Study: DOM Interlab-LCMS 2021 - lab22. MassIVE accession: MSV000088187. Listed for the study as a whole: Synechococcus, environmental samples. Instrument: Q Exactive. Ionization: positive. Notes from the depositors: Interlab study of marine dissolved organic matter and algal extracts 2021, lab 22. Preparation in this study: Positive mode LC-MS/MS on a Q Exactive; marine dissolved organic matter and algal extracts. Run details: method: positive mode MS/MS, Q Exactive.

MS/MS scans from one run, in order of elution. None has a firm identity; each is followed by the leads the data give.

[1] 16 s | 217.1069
55.055: 158 [C4H7+]; 67.055: 54 [C5H7+];
69.070: 183 [C5H9+]; 81.070: 138 [C6H9+];
83.049: 142 [C5H7O+]; 89.060: 51 [C4H9O2+];
93.070: 84 [C7H9+]; 97.065: 81 [C6H9O+];
97.101: 271 [C7H13+]; 101.060: 170 [C5H9O2+];
107.086: 166 [C8H11+]; 111.044: 614 [C6H7O2+];
121.101: 321 [C9H13+ (loss of CH4O5)]; 125.096: 232 [C8H13O+ (loss of C2H4O4)];
129.055: 77 [C6H9O3+ (loss of C4H8O2)]; 135.080: 60 [C9H11O+ (loss of CH6O4)];
139.112: 260 [C9H15O+ (loss of CH2O4)]; 155.070: 1000 [C8H11O3+ (loss of C2H6O2)];
171.117: 80; 173.081: 698 [C8H13O4+ (loss of C2H4O)];
203.128: 59; 217.107: 759 [precursor]
-> Likely formula C10H16O5 ([M+H]+, ion C10H17O5+).

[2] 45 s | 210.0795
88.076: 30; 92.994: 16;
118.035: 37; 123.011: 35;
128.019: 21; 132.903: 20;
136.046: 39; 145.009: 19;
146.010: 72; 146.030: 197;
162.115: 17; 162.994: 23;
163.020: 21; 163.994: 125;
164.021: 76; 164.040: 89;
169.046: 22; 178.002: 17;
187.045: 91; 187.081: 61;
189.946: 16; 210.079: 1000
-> Fragments with one fitting formula: 88.076 C4H10NO+. Formula: undetermined. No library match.

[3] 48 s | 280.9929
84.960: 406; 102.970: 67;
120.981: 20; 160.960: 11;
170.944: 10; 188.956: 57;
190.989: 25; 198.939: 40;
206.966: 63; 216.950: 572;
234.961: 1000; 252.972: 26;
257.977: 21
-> Reads as inorganic or metal-containing ion.

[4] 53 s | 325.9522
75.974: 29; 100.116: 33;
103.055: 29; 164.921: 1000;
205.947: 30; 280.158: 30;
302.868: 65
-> Reads as inorganic or metal-containing ion.

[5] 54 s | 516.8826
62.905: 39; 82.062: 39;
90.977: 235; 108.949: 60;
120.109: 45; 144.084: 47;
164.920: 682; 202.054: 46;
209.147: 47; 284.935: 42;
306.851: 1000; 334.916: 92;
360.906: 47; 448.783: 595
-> Reads as inorganic or metal-containing ion.

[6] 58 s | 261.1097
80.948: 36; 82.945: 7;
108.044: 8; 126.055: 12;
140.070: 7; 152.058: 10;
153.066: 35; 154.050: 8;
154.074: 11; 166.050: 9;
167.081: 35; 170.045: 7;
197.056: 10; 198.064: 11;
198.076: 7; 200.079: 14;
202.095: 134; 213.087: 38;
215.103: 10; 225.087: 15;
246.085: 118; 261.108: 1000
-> Fragments with one fitting formula: 170.045 C7H8NO4+, 167.081 C8H11N2O2+, 154.050 C7H8NO3+, 153.066 C7H9N2O2+, 140.070 C7H10NO2+, 126.055 C6H8NO2+, 108.044 C6H6NO+. Formula: undetermined. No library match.

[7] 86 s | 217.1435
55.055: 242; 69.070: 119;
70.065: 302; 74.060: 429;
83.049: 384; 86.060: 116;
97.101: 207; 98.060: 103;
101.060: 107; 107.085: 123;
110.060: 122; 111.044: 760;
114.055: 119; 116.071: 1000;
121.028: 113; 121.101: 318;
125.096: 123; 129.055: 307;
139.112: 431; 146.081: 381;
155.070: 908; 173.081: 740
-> Fragments with one fitting formula: 173.081 C8H13O4+, 146.081 C6H12NO3+, 139.112 C9H15O+, 129.055 C6H9O3+, 125.096 C8H13O+, 101.060 C5H9O2+, 97.101 C7H13+, 83.049 C5H7O+, 70.065 C4H8N+, 69.070 C5H9+, 55.055 C4H7+. Formula: undetermined. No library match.

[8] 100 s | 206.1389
73.065: 53 [C4H9O+]; 74.060: 198 [C3H8NO+];
75.044: 96 [C3H7O2+]; 84.044: 56 [C4H6NO+];
84.081: 229 [C5H10N+]; 88.076: 203 [C4H10NO+];
98.060: 1000 [C5H8NO+]; 100.076: 55 [C5H10NO+];
101.060: 167 [C5H9O2+]; 101.084: 39;
102.055: 56 [C4H8NO2+]; 112.076: 197 [C6H10NO+ (loss of C3H10O3)];
114.055: 95; 114.091: 102 [C6H12NO+ (loss of C3H8O3)];
116.071: 422 [C5H10NO2+ (loss of C4H10O2)]; 118.086: 46 [C5H12NO2+ (loss of C4H8O2)];
132.066: 40; 132.102: 44 [C6H14NO2+ (loss of C3H6O2)];
142.086: 496 [C7H12NO2+ (loss of C2H8O2)]; 156.066: 40;
174.112: 528 [C8H16NO3+ (loss of CH4O)]; 206.139: 159 [precursor]
-> Likely formula C9H19NO4 ([M+H]+, ion C9H20NO4+).

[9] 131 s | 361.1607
67.009: 14; 79.993: 15;
87.010: 16; 98.018: 18;
106.070: 14; 164.058: 15;
180.065: 20 [C9H10NO3+]; 200.856: 17;
244.105: 35 [C10H16N2O5+•]; 264.830: 21;
268.105: 23; 269.113: 252 [C12H17N2O5+ (loss of C3H8O3)];
296.101: 67 [C13H16N2O6+•]; 314.871: 17;
328.126: 101 [C14H20N2O7+•]; 346.138: 23;
361.160: 1000 [precursor]
-> Likely formula C15H24N2O8 ([M+H]+, ion C15H25N2O8+).

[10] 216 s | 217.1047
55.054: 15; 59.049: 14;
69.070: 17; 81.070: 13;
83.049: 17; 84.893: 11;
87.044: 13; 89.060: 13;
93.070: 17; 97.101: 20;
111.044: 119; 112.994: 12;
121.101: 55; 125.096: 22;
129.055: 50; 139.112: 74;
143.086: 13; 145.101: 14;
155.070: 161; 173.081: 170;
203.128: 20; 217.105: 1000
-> Fragments with one fitting formula: 173.081 C8H13O4+, 145.101 C11H13+, 143.086 C11H11+, 93.070 C7H9+, 89.060 C4H9O2+, 81.070 C6H9+, 59.049 C3H7O+, 55.054 C4H7+. Tentative formulas, best first: C8H18NaO5+ 0.09. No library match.

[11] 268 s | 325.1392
84.044: 46 [C4H6NO+]; 110.060: 68 [C6H8NO+];
124.076: 36 [C7H10NO+]; 136.076: 48 [C8H10NO+];
138.092: 37 [C8H12NO+]; 165.055: 61 [C9H9O3+];
177.091: 37 [C11H13O2+]; 182.081: 59 [C9H12NO3+];
205.086: 41 [C12H13O3+]; 219.103: 37;
219.113: 43 [C12H15N2O2+]; 237.087: 55 [C11H13N2O4+ (loss of C4H8O2)];
261.111: 42; 261.124: 61 [C14H17N2O3+ (loss of CH2O2 + H2O)];
262.106: 52 [C14H16NO4+ (loss of CH5NO2)]; 263.139: 37 [C14H19N2O3+ (loss of CH2O3)];
279.135: 126 [C14H19N2O4+ (loss of CH2O2)]; 280.117: 38 [C14H18NO5+ (loss of CH3NO)];
307.093: 149; 307.129: 409 [C15H19N2O5+ (loss of H2O)];
308.113: 152 [C15H18NO6+ (loss of NH3)]; 325.139: 1000 [precursor]
-> Likely formula C15H20N2O6 ([M+H]+, ion C15H21N2O6+).

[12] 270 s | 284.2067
70.065: 128; 89.060: 550 [C4H9O2+];
103.039: 126 [C4H7O3+]; 111.044: 77 [C6H7O2+];
127.087: 108; 133.086: 584 [C6H13O3+];
155.081: 96; 168.072: 75;
177.111: 73; 178.086: 117;
196.133: 68 [C11H18NO2+ (loss of CH12O4)]; 220.097: 66;
224.092: 71; 238.108: 93;
239.149: 1000 [C10H23O6+ (loss of C2H7N)]; 248.055: 66;
252.115: 75; 266.066: 81;
266.101: 111; 266.139: 284;
266.175: 119; 273.294: 77
-> Tentative composition C12H30NO6+. The call may need more than this one scan.

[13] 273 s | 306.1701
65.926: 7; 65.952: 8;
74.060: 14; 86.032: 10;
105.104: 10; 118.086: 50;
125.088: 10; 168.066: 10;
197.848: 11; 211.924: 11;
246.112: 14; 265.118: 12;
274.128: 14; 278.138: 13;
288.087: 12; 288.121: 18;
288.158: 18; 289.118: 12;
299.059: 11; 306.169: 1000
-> Tentatively OCCN(CCO)CC(O)COc1cccc2ccccc12 (C17H23NO4, [M+H]+).

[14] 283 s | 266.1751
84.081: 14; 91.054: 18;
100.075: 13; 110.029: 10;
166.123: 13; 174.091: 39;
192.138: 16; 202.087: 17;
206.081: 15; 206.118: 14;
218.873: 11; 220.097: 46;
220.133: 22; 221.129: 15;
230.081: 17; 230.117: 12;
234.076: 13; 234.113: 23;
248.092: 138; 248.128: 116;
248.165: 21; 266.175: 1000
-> Tentative composition C15H24NO3+.

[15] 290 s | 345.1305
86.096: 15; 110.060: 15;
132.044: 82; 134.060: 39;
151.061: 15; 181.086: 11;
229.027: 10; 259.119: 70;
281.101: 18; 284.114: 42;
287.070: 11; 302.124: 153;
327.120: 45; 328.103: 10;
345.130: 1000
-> Losses from the precursor: H2O to 327.120, HNCO to 302.124. Tentative formulas, best first: C15H17N6O4+ 0.78; C15H25N2O3S2+ 0.15. If right, neutral C15H16N6O4, [M+H]+. Assuming C15H17N6O4+: fragments: 328.103 C15H14N5O4+, 327.120 C15H15N6O3+, 302.124 C14H16N5O3+, 284.114 C14H14N5O2+, 259.119 C13H15N4O2+, 181.086 C10H13O3+, 151.061 C6H7N4O+, 134.060 C8H8NO+, 132.044 C8H6NO+, 110.060 C6H8NO+, 86.096 C5H12N+. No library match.

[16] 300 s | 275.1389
72.081: 205 [C4H10N+]; 84.045: 159 [C4H6NO+];
86.096: 736 [C5H12N+]; 98.060: 55 [C5H8NO+];
116.071: 212 [C5H10NO2+]; 123.081: 36 [C8H11O+];
144.066: 407 [C6H10NO3+]; 162.076: 498;
163.075: 33 [C10H11O2+]; 173.096: 38 [C12H13O+];
176.092: 576; 201.066: 31;
211.144: 38; 229.086: 48 [C14H13O3+ (loss of CH6N2)];
229.123: 34; 229.134: 106 [C14H17N2O+ (loss of CH2O2)];
243.135: 91; 247.107: 31;
257.093: 49; 257.129: 816 [C15H17N2O2+ (loss of H2O)];
257.150: 133; 275.139: 1000 [precursor]
-> Tentative composition C15H19N2O3+. This ion alone may not settle the call.

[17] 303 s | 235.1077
119.086: 39 [C9H11+]; 120.081: 50 [C8H10N+];
130.065: 74 [C9H8N+]; 132.045: 58 [C8H6NO+];
133.065: 43 [C9H9O+]; 133.101: 46 [C10H13+];
146.060: 128 [C9H8NO+ (loss of C3H7NO2)]; 158.060: 297 [C10H8NO+ (loss of C2H7NO2)];
161.060: 40 [C10H9O2+ (loss of C2H6N2O)]; 161.072: 124 [C9H9N2O+ (loss of C3H6O2)];
161.096: 65 [C11H13O+ (loss of CH2N2O2)]; 175.087: 805 [C10H11N2O+ (loss of C2H4O2)];
189.092: 91; 189.102: 127 [C11H13N2O+ (loss of CH2O2)];
193.098: 186 [C10H13N2O2+ (loss of C2H2O)]; 203.082: 125 [C11H11N2O2+ (loss of CH4O)];
207.149: 40; 217.087: 59;
217.098: 175 [C12H13N2O2+ (loss of H2O)]; 217.134: 119;
218.081: 119 [C12H12NO3+ (loss of NH3)]; 235.107: 1000 [precursor]
-> Composition C12H15N2O3+; not identified further. This scan alone may not settle the call.

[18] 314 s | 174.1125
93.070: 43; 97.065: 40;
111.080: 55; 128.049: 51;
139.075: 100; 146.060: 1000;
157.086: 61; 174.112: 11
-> Likely formula C8H12O3 ([M+NH4]+, ion C8H16NO3+). Much of the strong signal is not assigned to this ion.

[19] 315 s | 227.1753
81.070: 30 [C6H9+]; 83.049: 63 [C5H7O+];
93.070: 31 [C7H9+]; 95.086: 37 [C7H11+];
96.081: 65 [C6H10N+]; 100.112: 71 [C6H14N+];
109.101: 35 [C8H13+]; 111.044: 42 [C6H7O2+];
119.086: 29 [C9H11+]; 121.065: 29 [C8H9O+];
121.101: 30 [C9H13+]; 129.102: 38 [C6H13N2O+ (loss of C6H10O)];
135.081: 70 [C9H11O+ (loss of C3H12N2O)]; 149.096: 38 [C10H13O+ (loss of C2H10N2O)];
163.076: 36; 167.070: 99;
181.086: 39; 191.070: 32;
194.968: 90; 199.076: 65;
209.082: 28; 227.175: 1000 [precursor]
-> Tentative composition C12H23N2O2+. The call may need more than this one scan.

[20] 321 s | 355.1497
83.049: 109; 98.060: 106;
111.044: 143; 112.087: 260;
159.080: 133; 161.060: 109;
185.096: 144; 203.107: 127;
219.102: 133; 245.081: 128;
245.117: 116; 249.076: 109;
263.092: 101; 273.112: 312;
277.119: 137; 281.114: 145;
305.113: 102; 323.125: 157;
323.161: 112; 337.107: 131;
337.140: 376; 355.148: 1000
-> Losses from the precursor: H2O to 337.140. Fragments with one fitting formula: 112.087 C5H10N3+, 111.044 C6H7O2+, 98.060 C5H8NO+, 83.049 C5H7O+. Formula: undetermined. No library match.

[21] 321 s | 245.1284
83.049: 18 [C5H7O+]; 86.096: 190 [C5H12N+];
93.070: 17 [C7H9+]; 111.044: 14 [C6H7O2+];
143.085: 22 [C11H11+]; 147.081: 20 [C10H11O+ (loss of C4H6N2O)];
152.868: 15; 159.022: 52;
161.059: 15 [C10H9O2+ (loss of C4H8N2)]; 171.081: 16 [C12H11O+ (loss of C2H6N2O)];
171.117: 19 [C13H15+ (loss of CH2N2O2)]; 185.059: 18 [C12H9O2+ (loss of C2H8N2)];
185.096: 45 [C13H13O+ (loss of CH4N2O)]; 199.075: 52 [C13H11O2+ (loss of CH6N2)];
199.111: 22; 201.091: 21 [C13H13O2+ (loss of CH4N2)];
203.106: 15; 213.032: 22;
217.122: 47; 217.133: 14 [C13H17N2O+ (loss of CO)];
227.070: 15; 245.128: 1000 [precursor]
-> Likely formula C14H16N2O2 ([M+H]+, ion C14H17N2O2+).

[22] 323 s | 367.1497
122.060: 69 [C7H8NO+]; 138.091: 58 [C8H12NO+];
159.081: 57 [C11H11O+]; 164.071: 176 [C9H10NO2+];
173.096: 64 [C12H13O+]; 196.097: 146 [C10H14NO3+];
201.091: 82 [C13H13O2+]; 203.107: 73 [C13H15O2+];
243.102: 64 [C15H15O3+]; 261.112: 86 [C15H17O4+];
275.090: 66; 289.120: 63;
303.098: 65 [C15H15N2O5+ (loss of C2H8O2)]; 307.129: 65 [C15H19N2O5+ (loss of C2H4O2)];
317.113: 69 [C16H17N2O5+ (loss of CH6O2)]; 321.095: 66;
335.124: 321 [C16H19N2O6+ (loss of CH4O)]; 335.160: 58;
349.105: 121; 349.141: 433;
350.123: 84 [C17H20NO7+ (loss of NH3)]; 367.151: 1000 [precursor]
-> Tentative composition C17H23N2O7+.
